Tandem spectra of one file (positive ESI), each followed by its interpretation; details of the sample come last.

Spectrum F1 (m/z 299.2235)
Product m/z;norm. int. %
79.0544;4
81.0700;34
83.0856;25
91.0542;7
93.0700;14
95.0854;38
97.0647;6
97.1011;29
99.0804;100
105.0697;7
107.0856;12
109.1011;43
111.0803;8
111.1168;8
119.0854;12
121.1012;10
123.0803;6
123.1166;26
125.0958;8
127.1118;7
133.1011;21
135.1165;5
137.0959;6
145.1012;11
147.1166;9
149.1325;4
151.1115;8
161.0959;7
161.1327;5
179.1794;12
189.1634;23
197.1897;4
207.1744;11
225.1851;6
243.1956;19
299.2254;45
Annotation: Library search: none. No formula scored well. Low-mass fragments fit 137.0959 C9H13O+, 127.1118 C8H15O+, 123.1166 C9H15+, 123.0803 C8H11O+, 121.1012 C9H13+, 111.1168 C8H15+, 111.0803 C7H11O+, 109.1011 C8H13+, 107.0856 C8H11+, 99.0804 C6H11O+, 97.1011 C7H13+, 97.0647 C6H9O+, 95.0854 C7H11+, 93.0700 C7H9+, 91.0542 C7H7+, 83.0856 C6H11+, 81.0700 C6H9+. Eluted at 5.0 min.

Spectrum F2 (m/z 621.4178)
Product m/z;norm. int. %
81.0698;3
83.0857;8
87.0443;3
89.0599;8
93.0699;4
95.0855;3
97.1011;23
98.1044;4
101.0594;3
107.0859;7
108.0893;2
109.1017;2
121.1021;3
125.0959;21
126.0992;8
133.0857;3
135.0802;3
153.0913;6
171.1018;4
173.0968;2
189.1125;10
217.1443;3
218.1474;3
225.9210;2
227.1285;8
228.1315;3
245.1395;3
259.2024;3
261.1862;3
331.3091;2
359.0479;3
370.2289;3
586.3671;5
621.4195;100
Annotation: Tentatively CCCCCCCCCCOCCOCCOCCOCCOCCOCCOCCOCCOCCOCCO or a related isomer (C30H62O11, [M+Na]+). Another ion of the same compound would help confirm this. Confidence 0.53. Eluted at 5.9 min.
Peaks:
m/z 81.0698 C6H9+
m/z 83.0857 C6H11+
m/z 87.0443 C4H7O2+
m/z 89.0599 C4H9O2+
m/z 93.0699 C7H9+
m/z 95.0855 C7H11+
m/z 97.1011 C7H13+
m/z 101.0594 C5H9O2+
m/z 107.0859 C8H11+
m/z 109.1017 C8H13+
m/z 121.1021 C9H13+
m/z 125.0959 C8H13O+
m/z 133.0857 C6H13O3+
m/z 135.0802 C9H11O+
m/z 153.0913 C9H13O2+
m/z 171.1018 C9H15O3+
m/z 173.0968 C12H13O+
m/z 189.1125 C9H17O4+
m/z 217.1443 C11H21O4+
m/z 227.1285 C12H19O4+
m/z 621.4195 precursor

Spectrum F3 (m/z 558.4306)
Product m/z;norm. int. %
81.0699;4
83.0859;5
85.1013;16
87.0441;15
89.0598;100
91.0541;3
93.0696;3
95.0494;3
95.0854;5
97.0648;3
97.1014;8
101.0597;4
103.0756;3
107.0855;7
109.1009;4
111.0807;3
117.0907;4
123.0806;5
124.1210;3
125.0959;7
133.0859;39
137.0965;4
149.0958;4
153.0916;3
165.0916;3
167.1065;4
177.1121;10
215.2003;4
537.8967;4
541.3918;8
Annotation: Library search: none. No formula scored well. Low-mass fragments fit 133.0859 C6H13O3+, 125.0959 C8H13O+, 123.0806 C8H11O+, 107.0855 C8H11+, 97.1014 C7H13+, 89.0598 C4H9O2+, 87.0441 C4H7O2+, 85.1013 C6H13+, 83.0859 C6H11+. Often a marker: 133.0859 (polyethylene glycol unit), 89.0598 (polyethylene glycol unit); isomers are possible. Eluted at 5.6 min.

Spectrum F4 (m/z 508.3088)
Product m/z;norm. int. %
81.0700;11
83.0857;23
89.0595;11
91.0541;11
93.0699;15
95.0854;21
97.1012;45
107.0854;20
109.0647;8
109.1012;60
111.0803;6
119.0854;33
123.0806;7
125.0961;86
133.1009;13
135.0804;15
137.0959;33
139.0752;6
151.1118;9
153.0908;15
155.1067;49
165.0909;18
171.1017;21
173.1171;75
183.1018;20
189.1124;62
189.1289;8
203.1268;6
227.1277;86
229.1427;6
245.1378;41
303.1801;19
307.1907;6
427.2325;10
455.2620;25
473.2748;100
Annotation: C24H46NO10+; most likely C24H42O10 as [M+NH4]+. No structure assigned. Confidence 0.79. Eluted at 4.7 min.
Peaks:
m/z 81.0700 C6H9+
m/z 83.0857 C6H11+
m/z 89.0595 C4H9O2+
m/z 91.0541 C7H7+
m/z 93.0699 C7H9+
m/z 95.0854 C7H11+
m/z 97.1012 C7H13+
m/z 107.0854 C8H11+
m/z 109.0647 C7H9O+
m/z 109.1012 C8H13+
m/z 111.0803 C7H11O+
m/z 119.0854 C9H11+
m/z 123.0806 C8H11O+
m/z 125.0961 C8H13O+
m/z 133.1009 C10H13+
m/z 135.0804 C9H11O+
m/z 137.0959 C9H13O+
m/z 139.0752 C8H11O2+
m/z 151.1118 C10H15O+
m/z 153.0908 C9H13O2+
m/z 155.1067 C9H15O2+
m/z 165.0909 C10H13O2+
m/z 171.1017 C9H15O3+
m/z 173.1171 C9H17O3+
m/z 183.1018 C10H15O3+
m/z 189.1124 C9H17O4+
m/z 203.1268 C10H19O4+
m/z 227.1277 C12H19O4+
m/z 229.1427 C12H21O4+
m/z 245.1378 C12H21O5+
m/z 303.1801 C15H27O6+
m/z 427.2325 C22H35O8+ (C2H11NO2 lost)
m/z 455.2620 C24H39O8+ (2 H2O + NH3 lost)
m/z 473.2748 C24H41O9+ (H2O + NH3 lost)

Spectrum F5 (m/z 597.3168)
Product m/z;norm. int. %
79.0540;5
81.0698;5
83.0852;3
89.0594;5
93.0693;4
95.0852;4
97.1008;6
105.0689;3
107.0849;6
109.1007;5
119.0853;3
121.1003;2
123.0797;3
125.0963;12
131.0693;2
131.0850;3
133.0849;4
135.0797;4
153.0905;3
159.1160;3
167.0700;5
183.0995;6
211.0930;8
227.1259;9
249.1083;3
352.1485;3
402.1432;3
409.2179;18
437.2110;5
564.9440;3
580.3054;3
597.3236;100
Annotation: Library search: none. No formula scored well. Low-mass fragments fit 131.0850 C10H11+, 125.0963 C8H13O+, 119.0853 C9H11+, 109.1007 C8H13+, 107.0849 C8H11+, 97.1008 C7H13+, 95.0852 C7H11+, 93.0693 C7H9+, 89.0594 C4H9O2+, 83.0852 C6H11+, 81.0698 C6H9+, 79.0540 C6H7+. Often a marker: 89.0594 (polyethylene glycol unit); isomers are possible. Eluted at 5.1 min.

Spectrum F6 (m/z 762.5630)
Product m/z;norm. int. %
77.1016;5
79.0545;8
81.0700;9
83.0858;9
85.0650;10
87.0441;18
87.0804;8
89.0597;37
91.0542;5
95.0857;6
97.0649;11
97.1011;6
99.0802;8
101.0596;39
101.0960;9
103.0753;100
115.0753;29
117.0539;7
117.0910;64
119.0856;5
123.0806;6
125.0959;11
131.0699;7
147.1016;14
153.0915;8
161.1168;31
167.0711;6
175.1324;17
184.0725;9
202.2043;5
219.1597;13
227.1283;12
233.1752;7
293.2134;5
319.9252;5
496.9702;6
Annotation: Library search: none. No formula scored well. Low-mass fragments fit 161.1168 C8H17O3+, 153.0915 C9H13O2+, 147.1016 C7H15O3+, 131.0699 C6H11O3+, 125.0959 C8H13O+, 123.0806 C8H11O+, 117.0910 C6H13O2+, 115.0753 C6H11O2+, 103.0753 C5H11O2+, 101.0960 C6H13O+, 101.0596 C5H9O2+, 99.0802 C6H11O+, 97.1011 C7H13+, 97.0649 C6H9O+, 95.0857 C7H11+, 89.0597 C4H9O2+, 87.0804 C5H11O+, 87.0441 C4H7O2+, 85.0650 C5H9O+, 83.0858 C6H11+, 81.0700 C6H9+, 79.0545 C6H7+. Often a marker: 89.0597 (polyethylene glycol unit); isomers are possible. Eluted at 5.2 min.

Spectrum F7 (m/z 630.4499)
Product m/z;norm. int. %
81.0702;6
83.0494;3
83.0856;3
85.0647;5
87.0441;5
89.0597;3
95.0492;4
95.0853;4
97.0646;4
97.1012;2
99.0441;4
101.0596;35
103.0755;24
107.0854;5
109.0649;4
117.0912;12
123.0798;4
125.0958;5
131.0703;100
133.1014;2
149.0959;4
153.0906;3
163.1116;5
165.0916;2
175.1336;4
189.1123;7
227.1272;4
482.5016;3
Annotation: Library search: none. Ranked ion formulas (unconfirmed): C34H65NO7P+ 0.42. Low-mass fragments fit 163.1116 C11H15O+, 131.0703 C6H11O3+, 117.0912 C6H13O2+, 103.0755 C5H11O2+, 101.0596 C5H9O2+, 87.0441 C4H7O2+, 85.0647 C5H9O+, 81.0702 C6H9+. Eluted at 5.0 min.

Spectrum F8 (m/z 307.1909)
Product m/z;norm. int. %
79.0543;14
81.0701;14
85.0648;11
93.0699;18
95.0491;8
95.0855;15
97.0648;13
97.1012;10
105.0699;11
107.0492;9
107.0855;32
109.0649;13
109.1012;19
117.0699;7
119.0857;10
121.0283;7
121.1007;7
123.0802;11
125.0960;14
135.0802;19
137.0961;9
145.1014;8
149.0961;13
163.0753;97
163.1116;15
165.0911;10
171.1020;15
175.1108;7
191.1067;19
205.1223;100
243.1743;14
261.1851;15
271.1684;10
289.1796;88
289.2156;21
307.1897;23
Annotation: A weak lead: FA 18:5;O2, C18H26O4, [M+H]+. Confidence 0.66. Eluted at 4.7 min.
Peaks:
m/z 79.0543 C6H7+
m/z 81.0701 C6H9+
m/z 85.0648 C5H9O+
m/z 93.0699 C7H9+
m/z 95.0491 C6H7O+
m/z 95.0855 C7H11+
m/z 97.0648 C6H9O+
m/z 97.1012 C7H13+
m/z 105.0699 C8H9+
m/z 107.0492 C7H7O+
m/z 107.0855 C8H11+
m/z 109.0649 C7H9O+
m/z 109.1012 C8H13+
m/z 117.0699 C9H9+
m/z 119.0857 C9H11+
m/z 121.0283 C7H5O2+
m/z 121.1007 C9H13+
m/z 123.0802 C8H11O+
m/z 125.0960 C8H13O+
m/z 135.0802 C9H11O+
m/z 137.0961 C9H13O+
m/z 145.1014 C11H13+
m/z 149.0961 C10H13O+
m/z 163.0753 C10H11O2+
m/z 163.1116 C11H15O+
m/z 165.0911 C10H13O2+
m/z 171.1020 C9H15O3+
m/z 175.1108 C12H15O+
m/z 191.1067 C12H15O2+
m/z 205.1223 C13H17O2+
m/z 243.1743 C17H23O+ (CH2O2 + H2O lost)
m/z 261.1851 C17H25O2+ (CH2O2 lost)
m/z 271.1684 C18H23O2+ (2 H2O lost)
m/z 289.1796 C18H25O3+ (H2O lost)
m/z 307.1897 precursor

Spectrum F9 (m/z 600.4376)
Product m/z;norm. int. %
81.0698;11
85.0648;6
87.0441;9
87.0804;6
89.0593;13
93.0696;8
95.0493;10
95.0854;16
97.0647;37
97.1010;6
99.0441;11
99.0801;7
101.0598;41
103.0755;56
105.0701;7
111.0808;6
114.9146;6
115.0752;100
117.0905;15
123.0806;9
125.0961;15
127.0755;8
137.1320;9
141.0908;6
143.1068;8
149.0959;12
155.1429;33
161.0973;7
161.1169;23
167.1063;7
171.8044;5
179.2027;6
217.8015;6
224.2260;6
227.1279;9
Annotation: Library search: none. Ranked ion formulas (unconfirmed): C33H63NO6P+ 0.39; C35H58N3O5+ 0.10. Low-mass fragments fit 161.1169 C8H17O3+, 155.1429 C10H19O+, 149.0959 C10H13O+, 143.1068 C8H15O2+, 141.0908 C8H13O2+, 137.1320 C10H17+, 127.0755 C7H11O2+, 125.0961 C8H13O+, 123.0806 C8H11O+, 115.0752 C6H11O2+, 111.0808 C7H11O+, 105.0701 C8H9+, 103.0755 C5H11O2+, 101.0598 C5H9O2+, 99.0801 C6H11O+, 99.0441 C5H7O2+, 97.1010 C7H13+, 97.0647 C6H9O+, 95.0854 C7H11+, 95.0493 C6H7O+, 93.0696 C7H9+, 89.0593 C4H9O2+, 87.0804 C5H11O+, 87.0441 C4H7O2+, 85.0648 C5H9O+, 81.0698 C6H9+. Eluted at 4.8 min.

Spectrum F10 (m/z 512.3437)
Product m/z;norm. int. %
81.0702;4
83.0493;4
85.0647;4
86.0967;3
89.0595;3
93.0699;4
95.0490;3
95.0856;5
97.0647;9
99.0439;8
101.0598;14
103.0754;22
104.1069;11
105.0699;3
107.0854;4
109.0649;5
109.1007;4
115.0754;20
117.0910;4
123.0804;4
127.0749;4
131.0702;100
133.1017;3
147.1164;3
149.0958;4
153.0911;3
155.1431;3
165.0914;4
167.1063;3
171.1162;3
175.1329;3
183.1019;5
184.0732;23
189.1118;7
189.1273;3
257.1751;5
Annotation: Tentative composition C24H50NO10+. Confidence 0.59. Eluted at 4.5 min.
Peaks:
m/z 81.0702 C6H9+
m/z 85.0647 C5H9O+
m/z 95.0856 C7H11+
m/z 97.0647 C6H9O+
m/z 99.0439 C5H7O2+
m/z 101.0598 C5H9O2+
m/z 103.0754 C5H11O2+
m/z 109.0649 C7H9O+
m/z 115.0754 C6H11O2+
m/z 117.0910 C6H13O2+
m/z 123.0804 C8H11O+
m/z 127.0749 C7H11O2+
m/z 131.0702 C6H11O3+
m/z 165.0914 C10H13O2+
m/z 183.1019 C10H15O3+
m/z 184.0732 C9H12O4+•
m/z 189.1118 C9H17O4+
m/z 257.1751 C14H25O4+

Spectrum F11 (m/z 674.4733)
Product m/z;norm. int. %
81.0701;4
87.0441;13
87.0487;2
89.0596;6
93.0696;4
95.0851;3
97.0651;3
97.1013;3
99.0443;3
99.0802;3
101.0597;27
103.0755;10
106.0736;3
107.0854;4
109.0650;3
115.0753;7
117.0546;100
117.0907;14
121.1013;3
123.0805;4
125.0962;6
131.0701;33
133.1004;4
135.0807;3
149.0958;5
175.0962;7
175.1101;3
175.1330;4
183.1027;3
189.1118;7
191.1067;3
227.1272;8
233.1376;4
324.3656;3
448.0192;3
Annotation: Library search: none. Ranked ion formulas (unconfirmed): C38H64N3O7+ 0.41; C36H69NO8P+ 0.22. Low-mass fragments fit 131.0701 C6H11O3+, 125.0962 C8H13O+, 117.0907 C6H13O2+, 117.0546 C5H9O3+, 115.0753 C6H11O2+, 103.0755 C5H11O2+, 101.0597 C5H9O2+, 89.0596 C4H9O2+, 87.0441 C4H7O2+. Eluted at 5.0 min.

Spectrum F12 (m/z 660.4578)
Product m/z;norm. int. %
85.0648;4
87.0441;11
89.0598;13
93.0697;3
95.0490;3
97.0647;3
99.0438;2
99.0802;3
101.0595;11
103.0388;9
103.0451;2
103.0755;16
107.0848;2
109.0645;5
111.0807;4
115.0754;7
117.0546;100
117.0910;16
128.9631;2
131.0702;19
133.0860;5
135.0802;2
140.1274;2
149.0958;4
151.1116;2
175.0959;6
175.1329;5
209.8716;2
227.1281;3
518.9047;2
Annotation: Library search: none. Ranked ion formulas (unconfirmed): C37H62N3O7+ 0.45; C35H67NO8P+ 0.24. Low-mass fragments fit 133.0860 C6H13O3+, 131.0702 C6H11O3+, 117.0910 C6H13O2+, 117.0546 C5H9O3+, 115.0754 C6H11O2+, 109.0645 C7H9O+, 103.0755 C5H11O2+, 103.0388 C4H7O3+, 101.0595 C5H9O2+, 89.0598 C4H9O2+, 87.0441 C4H7O2+. Eluted at 4.7 min.

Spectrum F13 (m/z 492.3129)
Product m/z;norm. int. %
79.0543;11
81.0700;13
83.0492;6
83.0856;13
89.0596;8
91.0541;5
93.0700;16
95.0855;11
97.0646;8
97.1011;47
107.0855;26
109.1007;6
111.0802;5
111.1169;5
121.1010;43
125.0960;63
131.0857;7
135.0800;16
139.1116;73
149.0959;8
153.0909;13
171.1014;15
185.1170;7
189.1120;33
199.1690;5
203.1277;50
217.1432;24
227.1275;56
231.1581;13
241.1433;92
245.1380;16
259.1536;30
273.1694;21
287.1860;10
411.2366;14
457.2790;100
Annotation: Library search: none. No formula scored well. Low-mass fragments fit 171.1014 C9H15O3+, 149.0959 C10H13O+, 139.1116 C9H15O+, 135.0800 C9H11O+, 131.0857 C10H11+, 125.0960 C8H13O+, 121.1010 C9H13+, 111.1169 C8H15+, 111.0802 C7H11O+, 109.1007 C8H13+, 107.0855 C8H11+, 97.1011 C7H13+, 97.0646 C6H9O+, 95.0855 C7H11+, 93.0700 C7H9+, 91.0541 C7H7+, 89.0596 C4H9O2+, 83.0856 C6H11+, 83.0492 C5H7O+, 81.0700 C6H9+, 79.0543 C6H7+. Eluted at 5.5 min.

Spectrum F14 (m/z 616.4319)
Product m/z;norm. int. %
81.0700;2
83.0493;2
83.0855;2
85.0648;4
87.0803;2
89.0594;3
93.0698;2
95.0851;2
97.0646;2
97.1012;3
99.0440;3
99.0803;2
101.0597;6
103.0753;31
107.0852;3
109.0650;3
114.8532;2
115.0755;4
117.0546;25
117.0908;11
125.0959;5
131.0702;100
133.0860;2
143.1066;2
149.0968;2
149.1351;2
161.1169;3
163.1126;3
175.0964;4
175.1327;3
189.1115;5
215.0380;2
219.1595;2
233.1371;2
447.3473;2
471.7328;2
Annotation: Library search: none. Ranked ion formulas (unconfirmed): C35H58N3O6+ 0.43. Low-mass fragments fit 131.0702 C6H11O3+, 117.0908 C6H13O2+, 117.0546 C5H9O3+, 103.0753 C5H11O2+, 101.0597 C5H9O2+. Eluted at 4.6 min.

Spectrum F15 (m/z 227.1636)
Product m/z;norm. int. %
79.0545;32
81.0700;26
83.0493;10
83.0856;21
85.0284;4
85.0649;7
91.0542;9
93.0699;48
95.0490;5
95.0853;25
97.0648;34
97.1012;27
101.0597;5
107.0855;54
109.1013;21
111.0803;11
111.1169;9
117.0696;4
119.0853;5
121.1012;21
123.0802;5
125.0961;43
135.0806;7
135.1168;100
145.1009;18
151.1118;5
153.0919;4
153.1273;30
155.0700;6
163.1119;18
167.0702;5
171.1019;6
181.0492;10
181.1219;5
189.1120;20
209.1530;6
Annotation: A weak lead: FA 11:2;O ethyl ester, C13H22O3, [M+H]+. Confidence 0.54. Eluted at 5.1 min.
Peaks:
m/z 79.0545 C6H7+
m/z 81.0700 C6H9+
m/z 83.0493 C5H7O+
m/z 83.0856 C6H11+
m/z 85.0649 C5H9O+
m/z 91.0542 C7H7+
m/z 93.0699 C7H9+
m/z 95.0490 C6H7O+
m/z 95.0853 C7H11+
m/z 97.0648 C6H9O+
m/z 97.1012 C7H13+
m/z 101.0597 C5H9O2+
m/z 107.0855 C8H11+
m/z 109.1013 C8H13+
m/z 111.0803 C7H11O+
m/z 111.1169 C8H15+
m/z 117.0696 C9H9+
m/z 119.0853 C9H11+
m/z 121.1012 C9H13+
m/z 123.0802 C8H11O+
m/z 125.0961 C8H13O+
m/z 135.1168 C10H15+ (C3H8O3 lost)
m/z 145.1009 C11H13+ (C2H10O3 lost)
m/z 151.1118 C10H15O+ (C3H8O2 lost)
m/z 153.1273 C10H17O+ (C3H6O2 lost)
m/z 155.0700 C8H11O3+ (C5H12 lost)
m/z 163.1119 C11H15O+ (C2H8O2 lost)
m/z 171.1019 C9H15O3+ (C4H8 lost)
m/z 181.1219 C11H17O2+ (C2H6O lost)
m/z 209.1530 C13H21O2+ (H2O lost)

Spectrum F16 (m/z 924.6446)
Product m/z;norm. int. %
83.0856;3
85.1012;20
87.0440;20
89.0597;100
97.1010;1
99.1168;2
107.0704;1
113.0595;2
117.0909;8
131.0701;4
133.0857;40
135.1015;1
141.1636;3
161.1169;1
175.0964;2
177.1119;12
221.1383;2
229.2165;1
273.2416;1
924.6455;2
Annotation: Tentatively CCCCCCCCCCOCCOCCOCCOCCOCCOCCOCCOCCOCCOCCOCCOCCOCCOCCOCCOCCOCCO or a related isomer (C44H90O18, [M+NH4]+). Confidence 0.52. Eluted at 5.8 min.
Ranked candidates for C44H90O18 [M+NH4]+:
CCCCCCCCCCOCCOCCOCCOCCOCCOCCOCCOCCOCCOCCOCCOCCOCCOCCOCCOCCOCCO 0.41
something else 0.59
Peaks:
m/z 85.1012 C6H13+
m/z 87.0440 C4H7O2+
m/z 89.0597 C4H9O2+
m/z 117.0909 C6H13O2+
m/z 131.0701 C6H11O3+
m/z 133.0857 C6H13O3+
m/z 177.1119 C8H17O4+
m/z 924.6455 precursor

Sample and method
Study organism: Homo sapiens
Mass spectrometer: Q Exactive
Material: surface swab
Extract: ethanol
Setting: house
Title: Homechem LCMS data
Accession: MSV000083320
